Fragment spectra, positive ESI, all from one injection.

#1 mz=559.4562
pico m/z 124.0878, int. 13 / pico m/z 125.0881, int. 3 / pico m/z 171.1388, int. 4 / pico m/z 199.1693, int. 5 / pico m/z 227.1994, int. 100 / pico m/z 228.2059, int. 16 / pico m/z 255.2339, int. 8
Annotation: The ion is C32H63O7+. This scan alone may not settle the call. Confidence 0.96. Eluted at 555 s.
Annotated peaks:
227.1994 C14H27O2+
199.1693 C12H23O2+

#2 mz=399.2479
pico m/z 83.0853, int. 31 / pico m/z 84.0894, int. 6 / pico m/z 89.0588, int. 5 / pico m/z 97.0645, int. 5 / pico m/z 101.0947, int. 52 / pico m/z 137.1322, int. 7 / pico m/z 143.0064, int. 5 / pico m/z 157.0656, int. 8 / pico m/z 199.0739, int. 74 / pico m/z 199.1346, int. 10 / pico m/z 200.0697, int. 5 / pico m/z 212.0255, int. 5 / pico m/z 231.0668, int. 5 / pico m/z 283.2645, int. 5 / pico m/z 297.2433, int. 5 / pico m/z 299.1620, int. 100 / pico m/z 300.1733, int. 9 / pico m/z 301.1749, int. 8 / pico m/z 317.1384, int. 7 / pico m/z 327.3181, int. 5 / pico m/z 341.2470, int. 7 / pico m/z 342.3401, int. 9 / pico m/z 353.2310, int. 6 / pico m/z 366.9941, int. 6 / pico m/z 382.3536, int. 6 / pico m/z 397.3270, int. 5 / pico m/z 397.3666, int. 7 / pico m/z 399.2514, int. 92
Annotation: The ion is C18H40O7P+. This scan alone may not settle the call. Eluted at 544 s.

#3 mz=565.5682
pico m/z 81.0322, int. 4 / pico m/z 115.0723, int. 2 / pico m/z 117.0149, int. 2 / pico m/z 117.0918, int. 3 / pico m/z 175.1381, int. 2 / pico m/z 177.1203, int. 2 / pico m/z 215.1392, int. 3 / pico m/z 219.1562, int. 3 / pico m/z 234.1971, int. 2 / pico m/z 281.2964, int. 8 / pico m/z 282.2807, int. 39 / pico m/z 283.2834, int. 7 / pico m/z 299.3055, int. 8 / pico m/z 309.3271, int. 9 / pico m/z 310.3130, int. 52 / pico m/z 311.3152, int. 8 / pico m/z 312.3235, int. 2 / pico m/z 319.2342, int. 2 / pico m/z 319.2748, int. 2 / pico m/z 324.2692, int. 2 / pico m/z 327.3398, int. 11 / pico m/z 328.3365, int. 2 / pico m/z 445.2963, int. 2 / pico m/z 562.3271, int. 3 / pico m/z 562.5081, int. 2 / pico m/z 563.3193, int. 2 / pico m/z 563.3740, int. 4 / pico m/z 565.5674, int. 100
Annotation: The ion is C36H73N2O2+. This scan alone may not settle the call. Eluted at 540 s.

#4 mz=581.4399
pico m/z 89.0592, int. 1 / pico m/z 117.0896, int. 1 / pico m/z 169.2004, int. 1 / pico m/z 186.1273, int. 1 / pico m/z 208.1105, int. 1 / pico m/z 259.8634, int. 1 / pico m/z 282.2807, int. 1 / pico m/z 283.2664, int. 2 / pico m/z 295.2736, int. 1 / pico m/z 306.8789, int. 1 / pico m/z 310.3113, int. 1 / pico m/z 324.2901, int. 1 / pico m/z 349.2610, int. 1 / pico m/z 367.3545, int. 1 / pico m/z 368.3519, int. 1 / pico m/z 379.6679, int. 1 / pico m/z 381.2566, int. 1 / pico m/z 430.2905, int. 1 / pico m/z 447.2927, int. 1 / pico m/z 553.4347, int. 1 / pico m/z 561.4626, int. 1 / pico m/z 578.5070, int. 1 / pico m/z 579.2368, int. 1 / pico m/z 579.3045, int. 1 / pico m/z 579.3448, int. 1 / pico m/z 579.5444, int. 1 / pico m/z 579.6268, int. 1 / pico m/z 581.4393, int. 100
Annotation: Best ion formula, uncertain: C32H62NaO7+. This ion alone may not settle the call. Eluted at 553 s.

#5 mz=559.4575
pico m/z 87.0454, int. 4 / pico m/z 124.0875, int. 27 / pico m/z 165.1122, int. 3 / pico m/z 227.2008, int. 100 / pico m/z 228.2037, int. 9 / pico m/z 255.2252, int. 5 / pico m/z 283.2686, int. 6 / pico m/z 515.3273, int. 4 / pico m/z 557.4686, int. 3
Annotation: C32H63O7+; most likely C32H62O7 as [M+H]+. No structure assigned. This scan alone may not settle the call. Confidence 0.84. Eluted at 556 s.
Annotated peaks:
227.2008 C14H27O2+
Candidates, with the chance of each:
45% CCCCCCCCCCCC(=O)OCCOCCOCCOCCOC(=O)CCCCCCCCCCC as [M+H]+
7% CCCCCCCCCCCC(=O)OCCOCCOCCOCCOCCOCCOCCCCCCCC as [M+H-H2O]+
48% other

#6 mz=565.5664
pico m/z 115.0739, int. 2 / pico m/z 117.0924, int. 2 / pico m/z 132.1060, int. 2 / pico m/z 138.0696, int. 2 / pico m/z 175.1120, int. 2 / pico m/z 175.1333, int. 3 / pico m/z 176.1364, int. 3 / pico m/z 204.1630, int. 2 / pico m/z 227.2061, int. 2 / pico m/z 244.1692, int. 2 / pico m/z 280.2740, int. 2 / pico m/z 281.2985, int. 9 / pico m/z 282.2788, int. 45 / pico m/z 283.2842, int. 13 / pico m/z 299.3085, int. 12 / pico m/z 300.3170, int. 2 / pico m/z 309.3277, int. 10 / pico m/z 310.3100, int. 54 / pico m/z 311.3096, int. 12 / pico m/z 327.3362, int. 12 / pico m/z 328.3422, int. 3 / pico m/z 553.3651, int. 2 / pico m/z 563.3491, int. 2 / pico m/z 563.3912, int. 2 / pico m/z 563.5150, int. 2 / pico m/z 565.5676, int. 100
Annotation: [M+H]+ of C36H72N2O2; probably N-[2-(hexadecanoylamino)ethyl]octadecanamide, CCCCCCCCCCCCCCCCCC(=O)NCCNC(=O)CCCCCCCCCCCCCCC or a near isomer. Class: Fatty Acyls. This scan alone may not settle the call. Confidence 0.74. Eluted at 540 s.
Annotated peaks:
565.5676 C36H73N2O2+ precursor
327.3362 C20H43N2O+
310.3100 C20H40NO+
309.3277 C20H41N2+
282.2788 C18H36NO+
Candidates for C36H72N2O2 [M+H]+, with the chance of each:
74% N-[2-(hexadecanoylamino)ethyl]octadecanamide, CCCCCCCCCCCCCCCCCC(=O)NCCNC(=O)CCCCCCCCCCCCCCC
26% other

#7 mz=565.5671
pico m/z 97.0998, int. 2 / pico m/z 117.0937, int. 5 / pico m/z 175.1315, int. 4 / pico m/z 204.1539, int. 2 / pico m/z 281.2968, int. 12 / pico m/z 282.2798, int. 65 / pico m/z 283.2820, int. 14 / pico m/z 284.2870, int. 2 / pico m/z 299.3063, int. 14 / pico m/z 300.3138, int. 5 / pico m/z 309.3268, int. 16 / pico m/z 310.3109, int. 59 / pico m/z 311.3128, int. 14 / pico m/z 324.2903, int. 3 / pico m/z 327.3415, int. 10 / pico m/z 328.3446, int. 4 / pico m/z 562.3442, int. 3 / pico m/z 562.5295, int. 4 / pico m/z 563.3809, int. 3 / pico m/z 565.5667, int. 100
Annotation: [M+H]+ of C36H72N2O2; probably N-[2-(hexadecanoylamino)ethyl]octadecanamide, CCCCCCCCCCCCCCCCCC(=O)NCCNC(=O)CCCCCCCCCCCCCCC or a near isomer. Confidence 0.72. Eluted at 541 s.
Annotated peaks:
565.5667 C36H73N2O2+ precursor
324.2903 C20H38NO2+
310.3109 C20H40NO+
309.3268 C20H41N2+
299.3063 C18H39N2O+
282.2798 C18H36NO+
Candidates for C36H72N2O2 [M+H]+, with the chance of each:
72% N-[2-(hexadecanoylamino)ethyl]octadecanamide, CCCCCCCCCCCCCCCCCC(=O)NCCNC(=O)CCCCCCCCCCCCCCC
28% other

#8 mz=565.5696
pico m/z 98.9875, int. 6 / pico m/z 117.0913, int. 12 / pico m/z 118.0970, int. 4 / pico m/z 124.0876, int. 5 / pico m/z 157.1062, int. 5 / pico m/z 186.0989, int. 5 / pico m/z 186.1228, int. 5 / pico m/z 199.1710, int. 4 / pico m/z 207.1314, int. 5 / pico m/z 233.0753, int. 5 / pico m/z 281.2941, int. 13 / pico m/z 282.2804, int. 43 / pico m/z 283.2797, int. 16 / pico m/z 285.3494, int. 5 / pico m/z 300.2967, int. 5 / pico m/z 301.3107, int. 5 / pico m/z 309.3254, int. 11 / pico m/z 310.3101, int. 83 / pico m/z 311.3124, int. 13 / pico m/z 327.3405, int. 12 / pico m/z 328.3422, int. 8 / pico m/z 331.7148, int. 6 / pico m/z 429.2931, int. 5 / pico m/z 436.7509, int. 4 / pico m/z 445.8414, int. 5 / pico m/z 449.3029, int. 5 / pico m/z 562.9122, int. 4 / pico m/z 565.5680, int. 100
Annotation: [M+H]+ of C36H72N2O2; a weak lead is N-[2-(hexadecanoylamino)ethyl]octadecanamide, CCCCCCCCCCCCCCCCCC(=O)NCCNC(=O)CCCCCCCCCCCCCCC or something close to it. This scan alone may not settle the call. Confidence 0.68. Eluted at 538 s.
Annotated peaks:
565.5680 C36H73N2O2+ precursor
310.3101 C20H40NO+
309.3254 C20H41N2+
301.3107 C19H41O2+
281.2941 C18H37N2+
117.0913 C6H13O2+
Candidates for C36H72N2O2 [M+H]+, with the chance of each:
68% N-[2-(hexadecanoylamino)ethyl]octadecanamide, CCCCCCCCCCCCCCCCCC(=O)NCCNC(=O)CCCCCCCCCCCCCCC
32% other

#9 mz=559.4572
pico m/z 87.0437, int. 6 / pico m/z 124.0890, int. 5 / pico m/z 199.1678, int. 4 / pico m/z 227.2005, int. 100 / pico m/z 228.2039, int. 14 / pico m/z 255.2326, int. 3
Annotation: [M+H]+ of C32H62O7; a weak lead is CCCCCCCCCCCC(=O)OCCOCCOCCOCCOC(=O)CCCCCCCCCCC or something close to it. Confidence 0.65. Eluted at 554 s.
Annotated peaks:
227.2005 C14H27O2+
199.1678 C12H23O2+
87.0437 C4H7O2+
Candidates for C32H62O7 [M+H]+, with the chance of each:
65% CCCCCCCCCCCC(=O)OCCOCCOCCOCCOC(=O)CCCCCCCCCCC
35% other

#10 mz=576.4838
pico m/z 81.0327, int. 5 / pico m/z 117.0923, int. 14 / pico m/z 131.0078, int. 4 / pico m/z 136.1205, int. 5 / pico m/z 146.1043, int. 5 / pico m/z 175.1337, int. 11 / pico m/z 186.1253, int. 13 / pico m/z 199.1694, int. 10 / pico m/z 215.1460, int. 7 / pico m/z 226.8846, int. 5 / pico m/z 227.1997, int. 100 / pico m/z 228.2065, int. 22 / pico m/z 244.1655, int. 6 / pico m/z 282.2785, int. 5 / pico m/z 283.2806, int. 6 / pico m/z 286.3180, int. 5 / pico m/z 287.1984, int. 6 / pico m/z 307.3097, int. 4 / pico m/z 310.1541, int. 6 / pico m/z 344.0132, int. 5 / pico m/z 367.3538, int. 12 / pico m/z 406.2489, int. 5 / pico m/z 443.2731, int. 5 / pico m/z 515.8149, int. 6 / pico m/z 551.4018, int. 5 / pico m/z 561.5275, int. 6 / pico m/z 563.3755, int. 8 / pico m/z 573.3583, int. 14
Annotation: C32H66NO7+; most likely C32H62O7 as [M+NH4]+. No structure assigned. This scan alone may not settle the call. Confidence 0.72. Eluted at 553 s.
Annotated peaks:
287.1984 C19H27O2+
282.2785 C18H36NO+
227.1997 C14H27O2+
199.1694 C12H23O2+
81.0327 C5H5O+
Candidates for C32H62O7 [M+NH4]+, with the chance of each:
24% CCCCCCCCCCCC(=O)OCCOCCOCCOCCOC(=O)CCCCCCCCCCC
76% other

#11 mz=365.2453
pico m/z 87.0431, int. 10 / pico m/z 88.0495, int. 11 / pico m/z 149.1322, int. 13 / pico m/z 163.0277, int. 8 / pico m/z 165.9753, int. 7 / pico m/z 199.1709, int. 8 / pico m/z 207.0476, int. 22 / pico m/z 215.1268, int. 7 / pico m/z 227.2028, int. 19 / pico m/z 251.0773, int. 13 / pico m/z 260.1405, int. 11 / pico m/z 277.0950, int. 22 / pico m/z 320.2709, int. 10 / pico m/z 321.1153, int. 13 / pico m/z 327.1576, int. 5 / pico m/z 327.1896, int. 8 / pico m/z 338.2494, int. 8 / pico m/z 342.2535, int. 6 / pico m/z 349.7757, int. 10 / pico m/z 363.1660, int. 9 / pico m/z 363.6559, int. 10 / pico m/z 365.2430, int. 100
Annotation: Fragments with one fitting formula: 149.1322 C11H17+, 87.0431 C4H7O2+. Formula: undetermined. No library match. Eluted at 546 s.

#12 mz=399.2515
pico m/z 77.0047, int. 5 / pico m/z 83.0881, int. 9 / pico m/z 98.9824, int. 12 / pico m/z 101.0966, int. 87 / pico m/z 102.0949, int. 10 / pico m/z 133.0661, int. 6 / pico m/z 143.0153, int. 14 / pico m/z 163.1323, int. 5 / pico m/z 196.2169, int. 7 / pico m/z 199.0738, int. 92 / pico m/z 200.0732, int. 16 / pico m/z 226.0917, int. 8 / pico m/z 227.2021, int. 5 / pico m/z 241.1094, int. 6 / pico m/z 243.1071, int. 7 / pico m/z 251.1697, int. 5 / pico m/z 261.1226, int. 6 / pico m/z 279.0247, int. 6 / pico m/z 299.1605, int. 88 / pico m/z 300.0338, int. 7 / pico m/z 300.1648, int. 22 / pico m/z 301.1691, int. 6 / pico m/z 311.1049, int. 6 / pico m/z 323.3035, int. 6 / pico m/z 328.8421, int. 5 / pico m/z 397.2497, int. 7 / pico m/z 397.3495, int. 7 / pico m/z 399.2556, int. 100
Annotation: Fragments with one fitting formula: 163.1323 C8H19O3+, 101.0966 C6H13O+. Formula: undetermined. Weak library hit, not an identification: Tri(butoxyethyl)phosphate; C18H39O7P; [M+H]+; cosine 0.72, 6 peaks. Eluted at 545 s.

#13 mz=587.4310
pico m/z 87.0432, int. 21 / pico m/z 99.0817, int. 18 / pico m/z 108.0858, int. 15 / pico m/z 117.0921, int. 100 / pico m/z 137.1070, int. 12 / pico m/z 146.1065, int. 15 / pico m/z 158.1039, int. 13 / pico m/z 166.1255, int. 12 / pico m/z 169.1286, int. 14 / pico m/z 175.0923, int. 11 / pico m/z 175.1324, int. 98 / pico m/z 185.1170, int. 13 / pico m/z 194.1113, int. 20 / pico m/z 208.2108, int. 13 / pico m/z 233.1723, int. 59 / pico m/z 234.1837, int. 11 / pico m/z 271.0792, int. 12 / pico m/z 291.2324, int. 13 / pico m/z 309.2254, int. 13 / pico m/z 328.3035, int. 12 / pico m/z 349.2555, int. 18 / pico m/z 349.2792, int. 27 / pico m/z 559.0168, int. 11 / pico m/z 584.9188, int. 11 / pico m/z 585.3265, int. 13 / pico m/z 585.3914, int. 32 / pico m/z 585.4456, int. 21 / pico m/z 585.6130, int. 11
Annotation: Fragments with one fitting formula: 137.1070 C8H13N2+, 87.0432 C4H7O2+. Formula: undetermined. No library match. Eluted at 558 s.

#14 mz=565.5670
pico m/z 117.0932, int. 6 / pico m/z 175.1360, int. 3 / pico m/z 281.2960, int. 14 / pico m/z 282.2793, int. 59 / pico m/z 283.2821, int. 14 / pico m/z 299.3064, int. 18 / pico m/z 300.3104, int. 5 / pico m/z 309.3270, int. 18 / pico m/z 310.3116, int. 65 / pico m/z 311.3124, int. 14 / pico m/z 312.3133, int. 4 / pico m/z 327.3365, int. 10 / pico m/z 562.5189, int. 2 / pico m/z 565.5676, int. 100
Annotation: [M+H]+ of C36H72N2O2; probably N-[2-(hexadecanoylamino)ethyl]octadecanamide, CCCCCCCCCCCCCCCCCC(=O)NCCNC(=O)CCCCCCCCCCCCCCC or a near isomer. Class: Fatty Acyls. Confidence 0.73. Eluted at 542 s.
Annotated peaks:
565.5676 C36H73N2O2+ precursor
327.3365 C20H43N2O+
310.3116 C20H40NO+
309.3270 C20H41N2+
299.3064 C18H39N2O+
282.2793 C18H36NO+
281.2960 C18H37N2+
Candidates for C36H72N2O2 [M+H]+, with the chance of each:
73% N-[2-(hexadecanoylamino)ethyl]octadecanamide, CCCCCCCCCCCCCCCCCC(=O)NCCNC(=O)CCCCCCCCCCCCCCC
27% other

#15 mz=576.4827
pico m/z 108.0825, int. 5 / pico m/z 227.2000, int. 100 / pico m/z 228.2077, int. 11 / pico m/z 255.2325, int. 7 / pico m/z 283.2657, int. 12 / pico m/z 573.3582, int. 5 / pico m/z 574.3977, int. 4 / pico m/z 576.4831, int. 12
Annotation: Best ion formula, uncertain: C32H66NO7+. This ion alone may not settle the call. Confidence 0.63. Eluted at 555 s.
Annotated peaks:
576.4831 C32H66NO7+ precursor
255.2325 C16H31O2+
227.2000 C14H27O2+

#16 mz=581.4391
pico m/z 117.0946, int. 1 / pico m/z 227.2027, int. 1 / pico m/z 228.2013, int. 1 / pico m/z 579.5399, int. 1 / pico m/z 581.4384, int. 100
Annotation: Best ion formula, uncertain: C32H62NaO7+. This ion alone may not settle the call. Eluted at 555 s.

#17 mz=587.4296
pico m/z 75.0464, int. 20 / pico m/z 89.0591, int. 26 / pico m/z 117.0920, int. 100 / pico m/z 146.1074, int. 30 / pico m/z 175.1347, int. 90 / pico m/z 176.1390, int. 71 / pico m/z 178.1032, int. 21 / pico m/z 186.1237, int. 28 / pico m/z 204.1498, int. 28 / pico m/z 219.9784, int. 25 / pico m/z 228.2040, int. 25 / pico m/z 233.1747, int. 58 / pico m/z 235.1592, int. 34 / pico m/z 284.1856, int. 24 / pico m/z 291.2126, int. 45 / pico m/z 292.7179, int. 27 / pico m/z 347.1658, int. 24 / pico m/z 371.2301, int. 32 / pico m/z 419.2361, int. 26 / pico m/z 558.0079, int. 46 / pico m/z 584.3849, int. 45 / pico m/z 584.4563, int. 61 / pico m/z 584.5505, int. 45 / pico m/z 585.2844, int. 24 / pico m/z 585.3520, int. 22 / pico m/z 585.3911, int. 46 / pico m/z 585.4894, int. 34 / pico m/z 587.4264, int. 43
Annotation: Fragments with one fitting formula: 89.0591 C4H9O2+. Often a marker: 89.0591 (polyethylene glycol unit); isomers are possible. Formula: undetermined. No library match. Eluted at 557 s.

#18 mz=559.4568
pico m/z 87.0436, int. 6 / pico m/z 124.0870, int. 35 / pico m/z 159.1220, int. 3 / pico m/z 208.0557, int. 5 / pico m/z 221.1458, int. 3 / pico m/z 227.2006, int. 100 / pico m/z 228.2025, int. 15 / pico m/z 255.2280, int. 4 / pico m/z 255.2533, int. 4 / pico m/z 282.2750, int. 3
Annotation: [M+H]+ of C32H62O7; a weak lead is CCCCCCCCCCCC(=O)OCCOCCOCCOCCOC(=O)CCCCCCCCCCC or something close to it. Confidence 0.64. Eluted at 553 s.
Annotated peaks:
227.2006 C14H27O2+
87.0436 C4H7O2+
Candidates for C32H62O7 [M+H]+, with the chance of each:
64% CCCCCCCCCCCC(=O)OCCOCCOCCOCCOC(=O)CCCCCCCCCCC
36% other

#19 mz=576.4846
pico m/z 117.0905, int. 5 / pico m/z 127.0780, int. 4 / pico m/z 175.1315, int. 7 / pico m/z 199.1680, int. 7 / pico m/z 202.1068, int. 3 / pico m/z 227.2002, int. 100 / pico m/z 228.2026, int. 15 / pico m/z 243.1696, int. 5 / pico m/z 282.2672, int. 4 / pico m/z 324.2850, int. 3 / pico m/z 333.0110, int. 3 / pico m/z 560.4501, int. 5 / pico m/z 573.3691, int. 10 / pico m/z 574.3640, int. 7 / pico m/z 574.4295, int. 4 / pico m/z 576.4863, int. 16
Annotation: Best ion formula, uncertain: C32H66NO7+. This ion alone may not settle the call. Confidence 0.75. Eluted at 554 s.
Annotated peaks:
576.4863 C32H66NO7+ precursor
560.4501 C31H62NO7+ (loss of CH4)
227.2002 C14H27O2+
199.1680 C12H23O2+
175.1315 C9H19O3+
117.0905 C6H13O2+

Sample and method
Source: Homo sapiens
Instrument: maXis impact HD
Preparation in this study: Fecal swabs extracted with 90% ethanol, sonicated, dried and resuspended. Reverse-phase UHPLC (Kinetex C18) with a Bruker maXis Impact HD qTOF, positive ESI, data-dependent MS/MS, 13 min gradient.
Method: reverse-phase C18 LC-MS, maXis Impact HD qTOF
Material: stool (fecal swab)
Extract: 90% ethanol-water
Data set: American Gut Phase 1 - Metabolomics
